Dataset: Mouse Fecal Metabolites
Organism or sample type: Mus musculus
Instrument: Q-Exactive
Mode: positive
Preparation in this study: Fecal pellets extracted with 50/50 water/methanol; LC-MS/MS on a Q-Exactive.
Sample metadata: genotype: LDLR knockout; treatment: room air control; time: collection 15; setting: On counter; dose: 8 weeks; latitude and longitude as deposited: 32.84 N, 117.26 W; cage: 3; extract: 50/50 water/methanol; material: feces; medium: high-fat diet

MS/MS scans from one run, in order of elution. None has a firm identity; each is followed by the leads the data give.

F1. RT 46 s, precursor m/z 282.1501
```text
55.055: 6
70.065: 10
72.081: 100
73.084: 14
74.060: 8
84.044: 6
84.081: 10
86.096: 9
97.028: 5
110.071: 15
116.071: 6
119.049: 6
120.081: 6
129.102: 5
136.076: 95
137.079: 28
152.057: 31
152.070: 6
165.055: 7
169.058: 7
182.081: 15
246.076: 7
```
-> Fragments with one fitting formula: 120.081 C8H10N+, 116.071 C5H10NO2+, 86.096 C5H12N+, 84.081 C5H10N+, 84.044 C4H6NO+, 74.060 C3H8NO+, 72.081 C4H10N+, 70.065 C4H8N+, 55.055 C4H7+. Formula: undetermined. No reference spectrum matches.

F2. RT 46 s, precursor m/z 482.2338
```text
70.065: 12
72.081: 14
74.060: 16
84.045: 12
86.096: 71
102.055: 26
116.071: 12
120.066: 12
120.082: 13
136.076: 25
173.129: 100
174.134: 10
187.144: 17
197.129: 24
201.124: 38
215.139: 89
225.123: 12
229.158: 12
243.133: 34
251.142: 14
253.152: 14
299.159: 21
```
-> Tentative composition C19H36N3O11+.
Assigned peaks: 299.159: C14H23N2O5+ | 251.142: C18H19O+ | 243.133: C11H19N2O4+ | 229.158: C16H21O+ | 225.123: C11H17N2O3+ | 215.139: C10H19N2O3+ | 201.124: C9H17N2O3+ | 197.129: C10H17N2O2+ | 187.144: C9H19N2O2+ | 173.129: C8H17N2O2+ | 136.076: C8H10NO+ | 120.066: C4H10NO3+ | 116.071: C5H10NO2+ | 102.055: C4H8NO2+ | 86.096: C5H12N+ | 84.045: C4H6NO+ | 74.060: C3H8NO+ | 72.081: C4H10N+ | 70.065: C4H8N+

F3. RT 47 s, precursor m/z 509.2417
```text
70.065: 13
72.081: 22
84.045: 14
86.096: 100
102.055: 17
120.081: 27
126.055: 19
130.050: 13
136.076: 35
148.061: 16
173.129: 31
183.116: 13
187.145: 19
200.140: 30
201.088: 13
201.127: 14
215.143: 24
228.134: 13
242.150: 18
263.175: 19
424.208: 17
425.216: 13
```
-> Fragments with one fitting formula: 130.050 C5H8NO3+, 120.081 C8H10N+, 102.055 C4H8NO2+, 86.096 C5H12N+, 84.045 C4H6NO+, 72.081 C4H10N+, 70.065 C4H8N+. Commonly read as 120.081 (phenylalanine immonium), 86.096 (leucine or isoleucine immonium), though other structures fit. Formula: undetermined. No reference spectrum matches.

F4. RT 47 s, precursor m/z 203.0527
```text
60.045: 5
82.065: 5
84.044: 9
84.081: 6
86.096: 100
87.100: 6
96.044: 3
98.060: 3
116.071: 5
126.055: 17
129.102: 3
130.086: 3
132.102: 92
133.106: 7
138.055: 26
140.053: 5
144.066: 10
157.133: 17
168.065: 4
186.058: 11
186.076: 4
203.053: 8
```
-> Fragments with one fitting formula: 84.044 C4H6NO+. Formula: undetermined. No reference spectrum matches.

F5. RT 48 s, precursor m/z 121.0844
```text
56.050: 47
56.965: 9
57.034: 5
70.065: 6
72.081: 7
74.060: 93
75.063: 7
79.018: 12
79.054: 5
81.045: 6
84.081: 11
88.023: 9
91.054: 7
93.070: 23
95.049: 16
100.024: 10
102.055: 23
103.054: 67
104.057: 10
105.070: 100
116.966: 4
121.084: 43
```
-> Tentative composition C8H10N+. The selected precursor is its M+1 isotope peak.

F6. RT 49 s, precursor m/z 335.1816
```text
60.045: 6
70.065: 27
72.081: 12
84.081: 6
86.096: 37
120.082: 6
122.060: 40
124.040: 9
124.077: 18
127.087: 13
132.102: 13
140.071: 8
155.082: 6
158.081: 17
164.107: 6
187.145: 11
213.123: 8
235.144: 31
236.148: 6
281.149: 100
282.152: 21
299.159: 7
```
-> Ion C14H27N2O7+, likely [M+H]+ of C14H26N2O7; structure open.
Assigned peaks: 299.159: C14H23N2O5+ (loss of 2 H2O) | 281.149: C14H21N2O4+ (loss of 3 H2O) | 235.144: C13H19N2O2+ | 213.123: C10H17N2O3+ | 187.145: C9H19N2O2+ | 164.107: C10H14NO+ | 158.081: C7H12NO3+ | 155.082: C7H11N2O2+ | 140.071: C7H10NO2+ | 132.102: C6H14NO2+ | 127.087: C6H11N2O+ | 124.040: C6H6NO2+ | 122.060: C7H8NO+ | 86.096: C5H12N+ | 84.081: C5H10N+ | 72.081: C4H10N+ | 70.065: C4H8N+ | 60.045: C2H6NO+

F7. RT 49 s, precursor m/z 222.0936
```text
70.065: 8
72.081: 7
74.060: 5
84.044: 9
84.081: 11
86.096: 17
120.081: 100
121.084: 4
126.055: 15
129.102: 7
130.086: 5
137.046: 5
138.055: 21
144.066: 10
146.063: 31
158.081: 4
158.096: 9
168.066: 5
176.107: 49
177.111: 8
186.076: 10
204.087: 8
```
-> Fragments with one fitting formula: 158.096 C11H12N+, 120.081 C8H10N+, 84.081 C5H10N+, 84.044 C4H6NO+, 72.081 C4H10N+, 70.065 C4H8N+. Commonly read as 120.081 (phenylalanine immonium), though other structures fit. Ranked ion formulas (unconfirmed): C12H16NOS+, score 0.30. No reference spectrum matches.

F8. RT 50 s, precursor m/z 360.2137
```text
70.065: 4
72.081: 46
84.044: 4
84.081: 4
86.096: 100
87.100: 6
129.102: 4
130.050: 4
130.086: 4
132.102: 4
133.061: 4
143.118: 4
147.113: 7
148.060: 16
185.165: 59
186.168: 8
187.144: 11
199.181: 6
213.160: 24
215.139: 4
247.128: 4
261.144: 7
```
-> [M+H]+ of C16H29N3O6; a weak lead is Leu-Val-Glu, CC(C)CC(N)C(=O)NC(C(=O)NC(CCC(=O)O)C(=O)O)C(C)C or something close to it. Class: Polypeptides.
Assigned peaks: 261.144: C11H21N2O5+ (loss of C5H9NO) | 247.128: C10H19N2O5+ | 213.160: C11H21N2O2+ | 199.181: C11H23N2O+ | 187.144: C9H19N2O2+ | 185.165: C10H21N2O+ | 148.060: C5H10NO4+ | 147.113: C6H15N2O2+ | 133.061: C4H9N2O3+ | 132.102: C6H14NO2+ | 130.086: C6H12NO2+ | 130.050: C5H8NO3+ | 86.096: C5H12N+ | 84.081: C5H10N+ | 72.081: C4H10N+ | 70.065: C4H8N+
Possible structures for C16H29N3O6 [M+H]+ (probability): Leu-Val-Glu, CC(C)CC(N)C(=O)NC(C(=O)NC(CCC(=O)O)C(=O)O)C(C)C (8%) | Val-Leu-Glu, CC(C)CC(NC(=O)C(N)C(C)C)C(=O)NC(CCC(=O)O)C(=O)O (6%) | something else (86%)

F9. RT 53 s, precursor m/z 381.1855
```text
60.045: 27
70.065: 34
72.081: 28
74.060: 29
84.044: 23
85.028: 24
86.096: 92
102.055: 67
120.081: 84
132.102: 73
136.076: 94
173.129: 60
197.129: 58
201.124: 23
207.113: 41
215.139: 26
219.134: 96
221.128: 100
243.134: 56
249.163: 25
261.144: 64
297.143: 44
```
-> Ion C15H29N2O9+, likely [M+H]+ of C15H28N2O9; structure open. Class: Carboxylic acids and derivatives.
Assigned peaks: 297.143: C14H21N2O5+ (loss of CH8O4) | 261.144: C11H21N2O5+ | 243.134: C11H19N2O4+ | 221.128: C12H17N2O2+ | 219.134: C9H19N2O4+ | 215.139: C10H19N2O3+ | 207.113: C11H15N2O2+ | 201.124: C9H17N2O3+ | 197.129: C10H17N2O2+ | 173.129: C8H17N2O2+ | 136.076: C8H10NO+ | 132.102: C6H14NO2+ | 120.081: C8H10N+ | 102.055: C4H8NO2+ | 86.096: C5H12N+ | 85.028: C4H5O2+ | 84.044: C4H6NO+ | 74.060: C3H8NO+ | 72.081: C4H10N+ | 70.065: C4H8N+ | 60.045: C2H6NO+

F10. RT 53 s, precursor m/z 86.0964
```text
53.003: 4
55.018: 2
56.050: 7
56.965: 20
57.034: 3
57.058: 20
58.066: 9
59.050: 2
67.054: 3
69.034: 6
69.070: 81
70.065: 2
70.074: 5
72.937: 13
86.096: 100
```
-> Ion C5H12N+, likely [M+H]+ of C5H11N; structure open. A better scan would help confirm this.
Assigned peaks: 86.096: C5H12N+ (precursor) | 69.070: C5H9+ (loss of NH3) | 58.066: C3H8N+ (loss of C2H4) | 56.050: C3H6N+ (loss of C2H6)
Possible structures for C5H11N [M+H]+ (probability): Piperidine, C1CCNCC1 (14%) | pentan-2-imine, CCCC(C)=N (6%) | something else (80%)

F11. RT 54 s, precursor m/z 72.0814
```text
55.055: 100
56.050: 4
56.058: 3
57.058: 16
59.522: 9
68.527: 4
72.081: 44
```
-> The ion is C4H10N+. Possibly formed in the source.
Assigned peaks: 72.081: C4H10N+ (precursor) | 56.050: C3H6N+ (loss of CH4) | 55.055: C4H7+ (loss of NH3)

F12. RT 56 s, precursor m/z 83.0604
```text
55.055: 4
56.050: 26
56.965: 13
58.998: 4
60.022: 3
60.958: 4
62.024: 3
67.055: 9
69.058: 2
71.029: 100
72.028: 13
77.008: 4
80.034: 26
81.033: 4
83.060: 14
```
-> Tentative composition C4H7N2+. The call may need more than this one scan. Some main peaks are unassigned, so the spectrum may be mixed.

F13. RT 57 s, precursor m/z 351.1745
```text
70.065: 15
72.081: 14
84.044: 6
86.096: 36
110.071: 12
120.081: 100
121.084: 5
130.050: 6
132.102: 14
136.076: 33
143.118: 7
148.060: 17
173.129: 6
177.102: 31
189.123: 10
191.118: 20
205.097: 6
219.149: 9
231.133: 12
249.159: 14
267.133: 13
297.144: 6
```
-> Ion C14H27N2O8+, likely [M+H]+ of C14H26N2O8; structure open.
Assigned peaks: 297.144: C14H21N2O5+ (loss of 3 H2O) | 267.133: C13H19N2O4+ (loss of CH8O4) | 231.133: C10H19N2O4+ | 219.149: C13H19N2O+ | 205.097: C11H13N2O2+ | 191.118: C11H15N2O+ | 189.123: C8H17N2O3+ | 177.102: C10H13N2O+ | 173.129: C8H17N2O2+ | 148.060: C5H10NO4+ | 143.118: C7H15N2O+ | 136.076: C8H10NO+ | 132.102: C6H14NO2+ | 130.050: C5H8NO3+ | 120.081: C8H10N+ | 86.096: C5H12N+ | 84.044: C4H6NO+ | 72.081: C4H10N+ | 70.065: C4H8N+

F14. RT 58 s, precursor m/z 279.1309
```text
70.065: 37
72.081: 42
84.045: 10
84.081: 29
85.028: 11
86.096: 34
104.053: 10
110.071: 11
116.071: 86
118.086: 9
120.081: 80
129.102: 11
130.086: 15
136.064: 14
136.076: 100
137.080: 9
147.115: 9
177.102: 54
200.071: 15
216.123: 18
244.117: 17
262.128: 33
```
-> Tentative composition C12H20N2NaO4+. Another ion of the same compound would help confirm this.
Assigned peaks: 216.123: C10H18NO4+ (loss of C2H2NNa) | 177.102: C10H13N2O+ | 136.076: C8H10NO+ | 130.086: C6H12NO2+ | 129.102: C6H13N2O+ | 120.081: C8H10N+ | 118.086: C5H12NO2+ | 116.071: C5H10NO2+ | 86.096: C5H12N+ | 85.028: C4H5O2+ | 84.081: C5H10N+ | 84.045: C4H6NO+ | 72.081: C4H10N+ | 70.065: C4H8N+

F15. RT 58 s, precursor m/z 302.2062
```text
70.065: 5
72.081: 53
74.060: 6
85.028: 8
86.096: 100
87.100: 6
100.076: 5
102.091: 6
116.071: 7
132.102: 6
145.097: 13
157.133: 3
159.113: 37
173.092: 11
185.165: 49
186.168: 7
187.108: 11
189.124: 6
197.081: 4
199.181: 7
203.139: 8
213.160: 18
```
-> [M+H]+ of C14H27N3O4; a weak lead is Val-Ala-Ile, CCC(C)C(NC(=O)C(C)NC(=O)C(N)C(C)C)C(=O)O or something close to it. Class: Polypeptides.
Assigned peaks: 213.160: C11H21N2O2+ (loss of C3H7NO2) | 203.139: C9H19N2O3+ (loss of C5H9NO) | 199.181: C11H23N2O+ | 189.124: C8H17N2O3+ | 187.108: C8H15N2O3+ | 185.165: C10H21N2O+ | 173.092: C7H13N2O3+ | 159.113: C7H15N2O2+ | 145.097: C6H13N2O2+ | 132.102: C6H14NO2+ | 116.071: C5H10NO2+ | 102.091: C5H12NO+ | 100.076: C5H10NO+ | 86.096: C5H12N+ | 85.028: C4H5O2+ | 74.060: C3H8NO+ | 72.081: C4H10N+ | 70.065: C4H8N+
